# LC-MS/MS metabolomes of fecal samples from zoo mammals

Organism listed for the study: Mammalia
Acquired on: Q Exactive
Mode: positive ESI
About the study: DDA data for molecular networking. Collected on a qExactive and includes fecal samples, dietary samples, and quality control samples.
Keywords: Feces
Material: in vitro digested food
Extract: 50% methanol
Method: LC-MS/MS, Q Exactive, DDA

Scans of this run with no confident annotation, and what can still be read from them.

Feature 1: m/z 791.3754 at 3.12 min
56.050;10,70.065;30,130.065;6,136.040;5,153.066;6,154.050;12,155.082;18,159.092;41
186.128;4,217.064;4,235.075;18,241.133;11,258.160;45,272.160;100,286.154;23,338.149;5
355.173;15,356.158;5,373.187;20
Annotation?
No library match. No formula scored well. By mass alone: 159.092 C10H11N2+, 155.082 C7H11N2O2+, 154.050 C7H8NO3+, 153.066 C7H9N2O2+, 130.065 C9H8N+, 70.065 C4H8N+, 56.050 C3H6N+. Commonly read as 159.092 (tryptophan immonium), 70.065 (proline immonium), though other structures fit.

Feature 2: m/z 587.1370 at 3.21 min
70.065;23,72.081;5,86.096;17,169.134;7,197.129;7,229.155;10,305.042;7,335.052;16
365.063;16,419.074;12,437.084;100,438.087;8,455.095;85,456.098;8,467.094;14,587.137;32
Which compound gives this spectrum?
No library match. No formula scored well. Neutral losses: C5H8O4 to 455.095. By mass alone: 169.134 C9H17N2O+, 86.096 C5H12N+, 70.065 C4H8N+. Commonly read as 86.096 (leucine or isoleucine immonium), 70.065 (proline immonium), though other structures fit.

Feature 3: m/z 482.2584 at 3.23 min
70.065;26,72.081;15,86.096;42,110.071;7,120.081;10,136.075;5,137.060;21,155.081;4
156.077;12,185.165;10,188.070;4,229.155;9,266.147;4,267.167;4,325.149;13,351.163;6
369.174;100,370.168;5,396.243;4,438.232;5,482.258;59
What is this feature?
C20H37N5NaO7+; most likely C20H37N5O7 as [M+Na]+. No structure assigned. This scan alone may not settle the call.
Annotated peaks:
- 70.065 C4H8N+
- 72.081 C4H10N+
- 86.096 C5H12N+
- 110.071 C5H8N3+
- 120.081 C8H10N+
- 136.075 C8H10NO+
- 137.060 C8H9O2+
- 155.081 C7H11N2O2+
- 156.077 C6H10N3O2+
- 185.165 C10H21N2O+
- 188.070 C11H10NO2+
- 229.155 C11H21N2O3+
- 266.147 C11H21N3NaO3+
- 267.167 C9H23N4O5+
- 325.149 C12H22N4NaO5+
- 351.163 C14H24N4NaO5+
- 369.174 C14H26N4NaO6+
- 438.232 C18H33N5NaO6+ loss of C2H4O
- 482.258 C20H37N5NaO7+ (precursor)

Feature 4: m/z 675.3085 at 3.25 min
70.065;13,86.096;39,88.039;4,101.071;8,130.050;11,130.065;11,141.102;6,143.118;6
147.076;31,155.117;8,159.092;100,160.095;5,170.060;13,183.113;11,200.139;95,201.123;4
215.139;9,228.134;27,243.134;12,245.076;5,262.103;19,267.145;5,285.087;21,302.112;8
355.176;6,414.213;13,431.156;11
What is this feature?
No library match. Ranked ion formulas (unconfirmed): C29H47N4O14+ (score 0.35, explains 97%). By mass alone: 159.092 C10H11N2+, 155.117 C8H15N2O+, 147.076 C5H11N2O3+, 143.118 C7H15N2O+, 141.102 C7H13N2O+, 130.065 C9H8N+, 130.050 C5H8NO3+, 101.071 C4H9N2O+, 86.096 C5H12N+, 70.065 C4H8N+. Commonly read as 159.092 (tryptophan immonium), 86.096 (leucine or isoleucine immonium), though other structures fit.

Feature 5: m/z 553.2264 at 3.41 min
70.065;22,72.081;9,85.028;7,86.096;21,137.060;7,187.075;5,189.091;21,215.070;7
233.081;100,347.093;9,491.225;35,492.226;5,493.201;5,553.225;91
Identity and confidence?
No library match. No formula scored well. By mass alone: 86.096 C5H12N+, 85.028 C4H5O2+, 72.081 C4H10N+, 70.065 C4H8N+. Commonly read as 86.096 (leucine or isoleucine immonium), 70.065 (proline immonium), though other structures fit.

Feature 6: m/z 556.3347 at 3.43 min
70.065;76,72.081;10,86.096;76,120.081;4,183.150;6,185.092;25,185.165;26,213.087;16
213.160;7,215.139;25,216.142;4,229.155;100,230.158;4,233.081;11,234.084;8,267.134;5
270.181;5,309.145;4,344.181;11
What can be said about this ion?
Best ion formula, uncertain: C26H46N5O8+.
Annotated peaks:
- 70.065 C4H8N+
- 72.081 C4H10N+
- 86.096 C5H12N+
- 120.081 C8H10N+
- 183.150 C10H19N2O+
- 185.092 C8H13N2O3+
- 185.165 C10H21N2O+
- 213.087 C9H13N2O4+
- 213.160 C11H21N2O2+
- 215.139 C10H19N2O3+
- 229.155 C11H21N2O3+
- 233.081 C13H13O4+
- 234.084 C6H12N5O5+
- 267.134 C13H19N2O4+
- 270.181 C13H24N3O3+
- 309.145 C15H21N2O5+
- 344.181 C15H26N3O6+

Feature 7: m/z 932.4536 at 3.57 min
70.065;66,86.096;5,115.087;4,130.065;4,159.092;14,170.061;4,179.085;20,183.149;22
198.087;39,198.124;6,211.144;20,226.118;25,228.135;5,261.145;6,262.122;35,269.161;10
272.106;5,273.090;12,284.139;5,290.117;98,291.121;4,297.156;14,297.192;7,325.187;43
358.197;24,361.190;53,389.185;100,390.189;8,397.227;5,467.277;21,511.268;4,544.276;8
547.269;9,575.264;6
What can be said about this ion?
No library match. No formula scored well. By mass alone: 159.092 C10H11N2+, 70.065 C4H8N+. Commonly read as 70.065 (proline immonium), though other structures fit.

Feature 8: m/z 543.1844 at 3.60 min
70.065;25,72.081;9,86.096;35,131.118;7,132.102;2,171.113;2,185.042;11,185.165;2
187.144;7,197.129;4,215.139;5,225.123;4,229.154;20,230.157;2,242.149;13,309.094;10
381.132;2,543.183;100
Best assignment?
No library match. No formula scored well. By mass alone: 132.102 C6H14NO2+, 131.118 C6H15N2O+, 86.096 C5H12N+, 72.081 C4H10N+, 70.065 C4H8N+. Commonly read as 86.096 (leucine or isoleucine immonium), 70.065 (proline immonium), though other structures fit.

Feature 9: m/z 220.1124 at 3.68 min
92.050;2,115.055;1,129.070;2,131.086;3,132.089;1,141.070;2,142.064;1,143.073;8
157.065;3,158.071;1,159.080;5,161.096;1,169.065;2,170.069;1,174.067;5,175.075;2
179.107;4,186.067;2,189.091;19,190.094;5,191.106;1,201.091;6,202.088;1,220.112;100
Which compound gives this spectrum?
Best ion formula, uncertain: C16H14N+. This scan alone may not settle the call.

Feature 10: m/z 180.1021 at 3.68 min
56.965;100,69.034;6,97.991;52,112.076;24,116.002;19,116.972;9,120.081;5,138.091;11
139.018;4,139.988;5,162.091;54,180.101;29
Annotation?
C10H14NO2+; most likely C10H13NO2 as [M+H]+. No structure assigned. Some main peaks are unassigned, so the spectrum may be mixed.

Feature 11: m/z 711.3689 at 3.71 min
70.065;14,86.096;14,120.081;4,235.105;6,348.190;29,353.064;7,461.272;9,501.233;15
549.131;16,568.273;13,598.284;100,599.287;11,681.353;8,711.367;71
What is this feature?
C34H52N6NaO9+; most likely C34H52N6O9 as [M+Na]+. No structure assigned. Likely class: Polypeptides. This ion alone may not settle the call.
Annotated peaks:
- 70.065 C4H8N+
- 86.096 C5H12N+
- 120.081 C8H10N+
- 235.105 C10H16N2NaO3+
- 348.190 C16H27N3NaO4+
- 568.273 C27H39N5NaO7+
- 598.284 C28H41N5NaO8+
- 711.367 C34H52N6NaO9+ (precursor)

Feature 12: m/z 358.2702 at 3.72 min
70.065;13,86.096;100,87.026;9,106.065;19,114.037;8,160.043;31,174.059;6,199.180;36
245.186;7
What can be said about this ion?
C18H36N3O4+; most likely C18H35N3O4 as [M+H]+. No structure assigned.
Annotated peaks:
- 70.065 C4H8N+
- 86.096 C5H12N+
- 106.065 C7H8N+
- 199.180 C11H23N2O+
- 245.186 C12H25N2O3+
Ranked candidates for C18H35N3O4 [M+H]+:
- Leu-leu-leu, CC(C)CC(N)C(=O)NC(CC(C)C)C(=O)NC(CC(C)C)C(=O)O 0.15
- Ile-Ile-Ile, CCC(C)C(N)C(=O)NC(C(=O)NC(C(=O)O)C(C)CC)C(C)CC 0.04
- none of these 0.81

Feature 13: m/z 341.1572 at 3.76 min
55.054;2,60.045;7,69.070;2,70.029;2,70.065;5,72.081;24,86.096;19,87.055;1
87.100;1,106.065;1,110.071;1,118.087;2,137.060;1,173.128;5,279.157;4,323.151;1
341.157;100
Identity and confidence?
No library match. Ranked ion formulas (unconfirmed): C13H21N6O5+ (score 0.09, explains 91%). By mass alone: 173.128 C8H17N2O2+, 118.087 C5H12NO2+, 86.096 C5H12N+, 72.081 C4H10N+, 70.065 C4H8N+, 70.029 C3H4NO+, 69.070 C5H9+, 60.045 C2H6NO+, 55.054 C4H7+. Commonly read as 86.096 (leucine or isoleucine immonium), 70.065 (proline immonium), though other structures fit.

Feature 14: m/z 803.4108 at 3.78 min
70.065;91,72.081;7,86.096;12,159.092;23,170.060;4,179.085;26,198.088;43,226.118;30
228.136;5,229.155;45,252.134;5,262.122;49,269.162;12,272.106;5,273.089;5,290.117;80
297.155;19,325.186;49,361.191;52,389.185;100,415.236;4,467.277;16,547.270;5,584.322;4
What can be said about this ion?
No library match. No formula scored well. By mass alone: 159.092 C10H11N2+, 86.096 C5H12N+, 72.081 C4H10N+, 70.065 C4H8N+. Commonly read as 159.092 (tryptophan immonium), 70.065 (proline immonium), though other structures fit.

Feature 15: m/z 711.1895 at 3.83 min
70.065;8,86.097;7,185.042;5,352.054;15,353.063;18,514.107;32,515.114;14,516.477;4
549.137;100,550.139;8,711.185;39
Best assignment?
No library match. No formula scored well. Neutral losses: C6H10O5 to 549.137. By mass alone: 86.097 C5H12N+, 70.065 C4H8N+.

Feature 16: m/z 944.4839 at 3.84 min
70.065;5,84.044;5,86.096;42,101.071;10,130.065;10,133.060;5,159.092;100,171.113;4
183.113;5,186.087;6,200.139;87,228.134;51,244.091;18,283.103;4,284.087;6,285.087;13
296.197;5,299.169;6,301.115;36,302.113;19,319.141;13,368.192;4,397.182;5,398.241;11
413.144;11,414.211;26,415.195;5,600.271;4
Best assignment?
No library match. No formula scored well. By mass alone: 159.092 C10H11N2+, 130.065 C9H8N+, 101.071 C4H9N2O+, 86.096 C5H12N+, 84.044 C4H6NO+. Commonly read as 159.092 (tryptophan immonium), 86.096 (leucine or isoleucine immonium), though other structures fit.
